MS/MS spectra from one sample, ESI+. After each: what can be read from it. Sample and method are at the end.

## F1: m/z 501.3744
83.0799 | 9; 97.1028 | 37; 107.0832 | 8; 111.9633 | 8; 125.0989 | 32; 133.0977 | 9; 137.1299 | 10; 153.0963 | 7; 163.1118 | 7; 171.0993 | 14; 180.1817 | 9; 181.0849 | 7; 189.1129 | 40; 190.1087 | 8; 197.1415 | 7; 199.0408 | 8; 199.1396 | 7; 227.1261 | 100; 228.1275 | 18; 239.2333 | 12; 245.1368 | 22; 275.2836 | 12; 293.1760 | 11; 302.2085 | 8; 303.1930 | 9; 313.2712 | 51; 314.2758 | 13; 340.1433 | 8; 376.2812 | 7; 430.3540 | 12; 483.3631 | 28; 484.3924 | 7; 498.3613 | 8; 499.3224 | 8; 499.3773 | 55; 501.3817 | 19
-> Ion formula probably C28H53O7+. Another ion of the same compound would help confirm this. It comes off at 9.1 min.

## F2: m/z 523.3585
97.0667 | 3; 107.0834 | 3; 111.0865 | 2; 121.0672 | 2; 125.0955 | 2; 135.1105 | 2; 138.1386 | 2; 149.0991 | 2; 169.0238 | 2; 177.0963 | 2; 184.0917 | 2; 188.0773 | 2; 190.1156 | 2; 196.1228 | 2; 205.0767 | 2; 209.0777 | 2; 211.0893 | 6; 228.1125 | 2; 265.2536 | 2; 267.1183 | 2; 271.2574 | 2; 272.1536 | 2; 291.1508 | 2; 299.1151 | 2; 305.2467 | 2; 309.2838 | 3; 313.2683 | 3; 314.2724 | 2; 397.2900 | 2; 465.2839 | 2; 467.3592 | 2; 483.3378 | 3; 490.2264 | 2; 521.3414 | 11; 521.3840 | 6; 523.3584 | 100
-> Ion formula probably C30H51O7+. This scan alone may not settle the call. It comes off at 9.1 min.

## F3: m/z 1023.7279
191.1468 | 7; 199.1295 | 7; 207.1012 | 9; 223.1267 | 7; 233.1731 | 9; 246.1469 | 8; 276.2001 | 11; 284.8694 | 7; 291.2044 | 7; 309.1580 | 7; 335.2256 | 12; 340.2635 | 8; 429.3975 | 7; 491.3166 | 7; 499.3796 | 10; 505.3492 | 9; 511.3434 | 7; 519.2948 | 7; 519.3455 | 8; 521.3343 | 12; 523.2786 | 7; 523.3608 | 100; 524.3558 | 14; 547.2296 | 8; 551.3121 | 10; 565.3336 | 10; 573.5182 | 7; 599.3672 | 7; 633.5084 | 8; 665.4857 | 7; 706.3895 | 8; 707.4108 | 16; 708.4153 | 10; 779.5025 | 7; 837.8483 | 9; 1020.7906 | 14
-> Ion formula probably C56H104NaO14+. This scan alone may not settle the call. Some main peaks are unassigned, so the spectrum may be mixed. It comes off at 9.1 min.

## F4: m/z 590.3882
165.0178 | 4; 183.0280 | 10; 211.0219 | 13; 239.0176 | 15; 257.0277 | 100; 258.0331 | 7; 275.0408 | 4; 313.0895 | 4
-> Ion formula probably C30H56NO10+. Confidence 0.69. It comes off at 9.2 min.
Peak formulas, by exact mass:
183.0280 = C8H7O5+
239.0176 = C10H7O7+
257.0277 = C10H9O8+
313.0895 = C14H17O8+

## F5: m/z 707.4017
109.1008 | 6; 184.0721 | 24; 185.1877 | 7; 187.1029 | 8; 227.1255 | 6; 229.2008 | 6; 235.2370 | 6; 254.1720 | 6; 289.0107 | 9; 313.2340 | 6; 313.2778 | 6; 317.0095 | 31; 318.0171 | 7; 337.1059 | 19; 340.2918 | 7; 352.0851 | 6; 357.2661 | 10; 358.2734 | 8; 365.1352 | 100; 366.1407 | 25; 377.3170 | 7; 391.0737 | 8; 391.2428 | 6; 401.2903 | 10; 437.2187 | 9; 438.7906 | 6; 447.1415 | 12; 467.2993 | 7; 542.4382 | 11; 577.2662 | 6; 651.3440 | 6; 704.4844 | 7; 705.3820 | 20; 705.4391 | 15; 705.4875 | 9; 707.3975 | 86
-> By mass alone: 109.1008 C8H13+. Formula: undetermined. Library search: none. It comes off at 9.2 min.

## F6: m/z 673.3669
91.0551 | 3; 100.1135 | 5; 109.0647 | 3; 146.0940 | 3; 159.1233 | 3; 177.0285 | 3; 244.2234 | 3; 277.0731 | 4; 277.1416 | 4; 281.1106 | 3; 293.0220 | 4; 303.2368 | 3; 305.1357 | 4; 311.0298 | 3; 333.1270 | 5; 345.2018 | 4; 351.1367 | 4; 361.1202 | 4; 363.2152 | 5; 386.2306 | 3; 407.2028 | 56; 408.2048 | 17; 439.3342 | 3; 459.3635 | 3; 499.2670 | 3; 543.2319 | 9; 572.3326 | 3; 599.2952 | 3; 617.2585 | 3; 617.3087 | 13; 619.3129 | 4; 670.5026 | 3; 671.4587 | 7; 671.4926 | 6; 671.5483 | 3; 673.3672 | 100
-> By mass alone: 159.1233 C6H15N4O+, 109.0647 C7H9O+. Formula: undetermined. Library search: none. It comes off at 9.2 min.

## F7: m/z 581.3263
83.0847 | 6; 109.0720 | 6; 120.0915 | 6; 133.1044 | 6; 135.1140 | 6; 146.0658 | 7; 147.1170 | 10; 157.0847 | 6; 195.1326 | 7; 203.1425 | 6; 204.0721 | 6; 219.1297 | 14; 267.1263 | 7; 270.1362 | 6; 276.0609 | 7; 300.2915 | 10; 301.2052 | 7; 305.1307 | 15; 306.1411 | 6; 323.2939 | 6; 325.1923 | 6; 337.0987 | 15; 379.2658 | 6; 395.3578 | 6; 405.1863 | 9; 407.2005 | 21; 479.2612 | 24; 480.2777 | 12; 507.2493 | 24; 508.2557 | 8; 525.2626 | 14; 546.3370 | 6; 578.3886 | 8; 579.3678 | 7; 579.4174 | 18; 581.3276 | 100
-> Precursor loses C4H8 to 525.2626. By mass alone: 147.1170 C11H15+, 83.0847 C6H11+. Formula: undetermined. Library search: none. It comes off at 9.2 min.

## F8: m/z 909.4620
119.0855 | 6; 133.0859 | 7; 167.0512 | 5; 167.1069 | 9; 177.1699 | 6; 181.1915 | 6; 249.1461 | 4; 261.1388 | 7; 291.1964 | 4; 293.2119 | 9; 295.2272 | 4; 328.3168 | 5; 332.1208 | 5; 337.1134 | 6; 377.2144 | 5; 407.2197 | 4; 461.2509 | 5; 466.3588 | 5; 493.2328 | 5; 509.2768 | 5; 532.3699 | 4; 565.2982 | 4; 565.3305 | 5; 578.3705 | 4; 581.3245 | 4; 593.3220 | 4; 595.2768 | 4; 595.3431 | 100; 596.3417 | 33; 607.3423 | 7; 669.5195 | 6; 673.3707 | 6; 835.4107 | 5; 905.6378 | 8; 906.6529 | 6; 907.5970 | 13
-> By mass alone: 167.1069 C10H15O2+, 133.0859 C6H13O3+, 119.0855 C9H11+. Formula: undetermined. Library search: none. It comes off at 9.2 min.

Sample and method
Organism: Homo sapiens
MS platform: maXis
Study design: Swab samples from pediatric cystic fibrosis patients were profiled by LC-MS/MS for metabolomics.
Run details: method: maXis LC-MS/MS; clinical group: pediatric cystic fibrosis
Title: Pediatric CF samples
